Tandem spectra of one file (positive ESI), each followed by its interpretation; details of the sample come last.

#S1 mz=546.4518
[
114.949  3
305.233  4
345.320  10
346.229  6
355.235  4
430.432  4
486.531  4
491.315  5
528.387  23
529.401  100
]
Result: Best ion formula, uncertain: C34H60NO4+. This scan alone may not settle the call. Much of the strong signal is not assigned to this ion. Eluted at 43.5 min.

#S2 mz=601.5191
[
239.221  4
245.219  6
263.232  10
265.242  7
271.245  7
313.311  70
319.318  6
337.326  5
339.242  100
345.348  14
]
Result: Best ion formula, uncertain: C39H69O4+. Much of the strong signal is not assigned to this ion. Eluted at 43.6 min.

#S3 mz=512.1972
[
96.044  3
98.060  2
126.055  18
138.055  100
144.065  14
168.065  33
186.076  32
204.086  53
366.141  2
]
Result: [M+H-H2O]+ of C20H35NO15; a weak lead is globo-H, CC(=O)NC1C(O)OC(CO)C(O)C1OC1OC(CO)C(O)C(O)C1OC1OC(C)C(O)C(O)C1O or something close to it. Likely class: Organooxygen compounds. Confidence 0.52. Eluted at 43.6 min.
Peaks: 126.055 C6H8NO2+; 138.055 C7H8NO2+; 144.065 C6H10NO3+; 168.065 C8H10NO3+; 186.076 C8H12NO4+; 204.086 C8H14NO5+
Ranked candidates for C20H35NO15 [M+H-H2O]+: globo-H, CC(=O)NC1C(O)OC(CO)C(O)C1OC1OC(CO)C(O)C(O)C1OC1OC(C)C(O)C(O)C1O (0.31); Glycan Le-X Trisaccharide, CC(=O)NC1C(O)OC(CO)C(OC2OC(CO)C(O)C(O)C2O)C1OC1OC(C)C(O)C(O)C1O (0.08); Glycan Le-A Trisaccharide, CC(=O)NC1C(O)OC(CO)C(OC2OC(C)C(O)C(O)C2O)C1OC1OC(CO)C(O)C(O)C1O (0.06); none of these (0.55)

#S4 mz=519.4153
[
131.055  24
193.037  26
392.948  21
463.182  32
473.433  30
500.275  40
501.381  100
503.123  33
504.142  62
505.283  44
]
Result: Best ion formula, uncertain: C31H55N2O4+. This scan alone may not settle the call. Eluted at 43.6 min.

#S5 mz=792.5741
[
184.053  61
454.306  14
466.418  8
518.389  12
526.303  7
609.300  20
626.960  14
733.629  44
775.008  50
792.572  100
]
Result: Best ion formula, uncertain: C42H83NO10P+. Eluted at 43.8 min.

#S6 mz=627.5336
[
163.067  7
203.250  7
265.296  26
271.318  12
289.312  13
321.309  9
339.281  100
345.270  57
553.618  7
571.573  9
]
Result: The ion is C41H71O4+. This scan alone may not settle the call. Much of the strong signal is not assigned to this ion. Eluted at 43.8 min.

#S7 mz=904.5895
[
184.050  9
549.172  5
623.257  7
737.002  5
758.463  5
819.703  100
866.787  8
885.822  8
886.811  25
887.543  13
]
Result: Best ion formula, uncertain: C47H87NO13P+. Much of the strong signal is not assigned to this ion. Eluted at 43.8 min.

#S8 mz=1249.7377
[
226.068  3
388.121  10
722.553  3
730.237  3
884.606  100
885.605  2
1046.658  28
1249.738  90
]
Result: [M+Na]+ of C60H110N2O23; a weak lead is CCCCCCCCCCCCCC=CC(O)C(COC1OC(CO)C(OC2OC(CO)C(OC3OC(CO)C(O)C(O)C3NC(C)=O)C(OC3OC(CO)C(O)C(O)C3O)C2O)C(O)C1O)NC(=O)CCCCCCCCCCCCCCC or something close to it. Confidence 0.52. Eluted at 43.8 min.
Peaks: 388.121 C14H23NNaO10+; 1046.658 C52H97NNaO18+; 1249.738 C60H110N2NaO23+ precursor

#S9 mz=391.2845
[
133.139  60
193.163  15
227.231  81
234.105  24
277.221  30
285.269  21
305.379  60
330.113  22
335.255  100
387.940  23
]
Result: Best ion formula, uncertain: C24H39O4+. Eluted at 43.9 min.

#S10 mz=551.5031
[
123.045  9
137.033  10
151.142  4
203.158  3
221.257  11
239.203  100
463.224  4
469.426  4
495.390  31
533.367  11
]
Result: The ion is C35H67O4+. This scan alone may not settle the call. Eluted at 44.0 min.

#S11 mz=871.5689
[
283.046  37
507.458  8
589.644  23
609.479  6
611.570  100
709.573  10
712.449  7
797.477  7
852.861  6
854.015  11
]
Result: Best ion formula, uncertain: C47H84O12P+. This scan alone may not settle the call. Confidence 0.72. Eluted at 44.0 min.
Peaks: 283.046 C12H11O8+; 507.458 C36H59O+

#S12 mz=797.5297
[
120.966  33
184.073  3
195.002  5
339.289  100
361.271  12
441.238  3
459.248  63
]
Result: Best ion formula, uncertain: C42H79NaO10P+. Eluted at 44.0 min.
Peaks: 195.002 C3H9NaO6P+; 339.289 C21H39O3+; 361.271 C21H38NaO3+

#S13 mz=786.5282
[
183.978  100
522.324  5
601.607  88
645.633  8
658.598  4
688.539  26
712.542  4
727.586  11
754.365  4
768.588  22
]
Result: Best ion formula, uncertain: C42H77NO10P+. Eluted at 44.1 min.

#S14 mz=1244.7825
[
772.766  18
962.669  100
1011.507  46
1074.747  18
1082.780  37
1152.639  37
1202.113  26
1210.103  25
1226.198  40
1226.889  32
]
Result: Best ion formula, uncertain: C60H114N3O23+. This ion alone may not settle the call. Eluted at 44.1 min.

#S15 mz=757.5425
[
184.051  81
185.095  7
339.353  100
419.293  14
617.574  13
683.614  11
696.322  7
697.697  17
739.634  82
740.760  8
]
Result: Best ion formula, uncertain: C42H78O9P+. This scan alone may not settle the call. Much of the strong signal is not assigned to this ion. Eluted at 44.2 min.

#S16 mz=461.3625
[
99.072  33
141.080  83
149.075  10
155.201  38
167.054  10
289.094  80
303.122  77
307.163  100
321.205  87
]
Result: Best ion formula, uncertain: C29H49O4+. This ion alone may not settle the call. Much of the strong signal is not assigned to this ion. Eluted at 44.2 min.

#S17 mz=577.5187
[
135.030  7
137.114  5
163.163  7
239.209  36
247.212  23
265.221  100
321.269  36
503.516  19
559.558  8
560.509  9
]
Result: Best ion formula, uncertain: C37H69O4+. Eluted at 44.3 min.

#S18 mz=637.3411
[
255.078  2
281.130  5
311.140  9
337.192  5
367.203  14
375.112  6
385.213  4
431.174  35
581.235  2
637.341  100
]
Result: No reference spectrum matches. Formula candidates: C34H55O7P2+, score 0.32. Eluted at 44.4 min.

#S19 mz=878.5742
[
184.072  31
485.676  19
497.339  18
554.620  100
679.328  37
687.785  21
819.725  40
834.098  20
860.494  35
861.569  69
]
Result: Best ion formula, uncertain: C45H85NO13P+. This scan alone may not settle the call. Eluted at 44.5 min.

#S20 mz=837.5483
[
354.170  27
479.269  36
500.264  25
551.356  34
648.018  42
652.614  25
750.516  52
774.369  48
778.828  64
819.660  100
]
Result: Best ion formula, uncertain: C43H82O13P+. This ion alone may not settle the call. Eluted at 44.5 min.

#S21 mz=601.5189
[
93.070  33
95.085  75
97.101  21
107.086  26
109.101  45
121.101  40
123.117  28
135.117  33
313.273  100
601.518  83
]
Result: Best ion formula, uncertain: C39H69O4+. Eluted at 44.5 min.
Peaks: 93.070 C7H9+; 95.085 C7H11+; 97.101 C7H13+; 107.086 C8H11+; 109.101 C8H13+; 121.101 C9H13+; 123.117 C9H15+; 135.117 C10H15+; 313.273 C19H37O3+; 601.518 C39H69O4+ precursor

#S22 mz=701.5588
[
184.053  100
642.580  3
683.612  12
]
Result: Likely formula C39H77N2O6P ([M+H]+, ion C39H78N2O6P+). This scan alone may not settle the call. Confidence 0.80. Eluted at 44.6 min.

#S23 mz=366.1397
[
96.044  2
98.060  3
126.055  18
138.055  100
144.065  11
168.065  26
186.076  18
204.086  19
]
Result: [M+H-H2O]+ of C14H25NO11; a weak lead is Gal.beta.1-4GlcNAc, CC(=O)NC1C(O)OC(CO)C(OC2OC(CO)C(O)C(O)C2O)C1O or something close to it. Confidence 0.66. Eluted at 44.6 min.
Peaks: 126.055 C6H8NO2+; 138.055 C7H8NO2+; 144.065 C6H10NO3+; 168.065 C8H10NO3+; 186.076 C8H12NO4+; 204.086 C8H14NO5+
Ranked candidates for C14H25NO11 [M+H-H2O]+: Gal.beta.1-4GlcNAc, CC(=O)NC1C(O)OC(CO)C(OC2OC(CO)C(O)C(O)C2O)C1O (0.66); Glycan Lacto-N-biose, CC(=O)NC1C(O)OC(CO)C(O)C1OC1OC(CO)C(O)C(O)C1O (0.06); none of these (0.28)

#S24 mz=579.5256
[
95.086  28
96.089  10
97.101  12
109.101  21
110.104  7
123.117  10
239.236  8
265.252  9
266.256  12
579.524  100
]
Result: Best ion formula, uncertain: C37H69O4+. Eluted at 44.6 min.

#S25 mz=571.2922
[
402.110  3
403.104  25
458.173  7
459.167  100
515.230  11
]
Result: Tentatively Belfosdil, CCCCOP(=O)(CC(CCOc1ccccc1)CP(=O)(OCCCC)OCCCC)OCCCC (C27H50O7P2, [M+Na]+). Confidence 0.57. Eluted at 44.6 min.
Peaks: 403.104 C15H26NaO7P2+; 459.167 C19H34NaO7P2+; 515.230 C23H42NaO7P2+ (loss of C4H8)
Ranked candidates for C27H50O7P2 [M+Na]+: Belfosdil, CCCCOP(=O)(CC(CCOc1ccccc1)CP(=O)(OCCCC)OCCCC)OCCCC (0.57); none of these (0.43)

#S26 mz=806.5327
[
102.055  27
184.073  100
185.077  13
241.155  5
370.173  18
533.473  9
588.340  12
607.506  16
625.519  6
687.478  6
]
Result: Best ion formula, uncertain: C45H77NO9P+. Eluted at 44.7 min.
Peaks: 102.055 C4H8NO2+; 184.073 C5H15NO4P+; 241.155 C10H26O4P+; 533.473 C38H61O+; 588.340 C30H53O9P+•

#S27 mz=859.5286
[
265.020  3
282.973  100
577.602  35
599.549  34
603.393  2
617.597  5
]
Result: The ion is C43H81NaO13P+. This scan alone may not settle the call. Eluted at 44.7 min.

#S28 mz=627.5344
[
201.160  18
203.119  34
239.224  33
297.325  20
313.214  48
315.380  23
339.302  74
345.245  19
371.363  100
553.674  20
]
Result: The ion is C41H71O4+. This scan alone may not settle the call. Eluted at 44.9 min.

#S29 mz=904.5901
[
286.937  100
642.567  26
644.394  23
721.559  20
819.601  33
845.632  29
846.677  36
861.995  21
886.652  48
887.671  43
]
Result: Best ion formula, uncertain: C47H87NO13P+. Eluted at 44.9 min.

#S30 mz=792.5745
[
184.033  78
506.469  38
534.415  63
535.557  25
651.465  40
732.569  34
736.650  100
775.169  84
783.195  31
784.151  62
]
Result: Best ion formula, uncertain: C42H83NO10P+. This scan alone may not settle the call. Eluted at 45.0 min.

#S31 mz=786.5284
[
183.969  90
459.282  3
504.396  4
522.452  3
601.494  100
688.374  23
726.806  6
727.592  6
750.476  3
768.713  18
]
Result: Best ion formula, uncertain: C42H77NO10P+. This scan alone may not settle the call. Much of the strong signal is not assigned to this ion. Eluted at 45.0 min.

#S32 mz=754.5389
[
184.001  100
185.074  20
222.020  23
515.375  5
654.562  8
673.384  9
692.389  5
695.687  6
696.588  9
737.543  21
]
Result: Tentatively the lipid PC 34:4 (C42H76NO8P, [M+H]+). This scan alone may not settle the call. Confidence 0.62. Eluted at 45.1 min.
Peaks: 184.001 C3H7NO6P+; 515.375 C32H51O5+; 654.562 C39H77NO4P+ (loss of C3O4)

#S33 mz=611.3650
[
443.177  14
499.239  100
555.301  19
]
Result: Best ion formula, uncertain: C40H52O3P+. Confidence 0.66. Eluted at 45.1 min.
Peaks: 443.177 C28H28O3P+; 499.239 C32H36O3P+; 555.301 C36H44O3P+ (loss of C4H8)
Ranked candidates for C40H51O3P [M+H]+: CC(C)(C)c1ccc(OP(Oc2ccc(-c3ccccc3)cc2)Oc2ccc(C(C)(C)C)cc2C(C)(C)C)c(C(C)(C)C)c1 (in silico) (0.10); none of these (0.90)

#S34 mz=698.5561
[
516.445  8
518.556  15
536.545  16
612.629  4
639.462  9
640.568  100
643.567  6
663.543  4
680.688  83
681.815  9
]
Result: The ion is C40H76NO8+. This scan alone may not settle the call. Eluted at 45.2 min.

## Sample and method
Sample origin: Homo sapiens
MS platform: LTQ Orbitrap Velos
Preparation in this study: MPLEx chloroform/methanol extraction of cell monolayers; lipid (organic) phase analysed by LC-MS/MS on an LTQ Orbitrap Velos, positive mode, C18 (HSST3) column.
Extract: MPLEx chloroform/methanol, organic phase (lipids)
Treatment: pandemic H1N1 influenza virus (Cal04)
Strain: Calu-3
Time: 36 h
Method: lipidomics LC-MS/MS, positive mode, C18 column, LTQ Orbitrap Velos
Material: cultured lung cells, lipid extract
Project: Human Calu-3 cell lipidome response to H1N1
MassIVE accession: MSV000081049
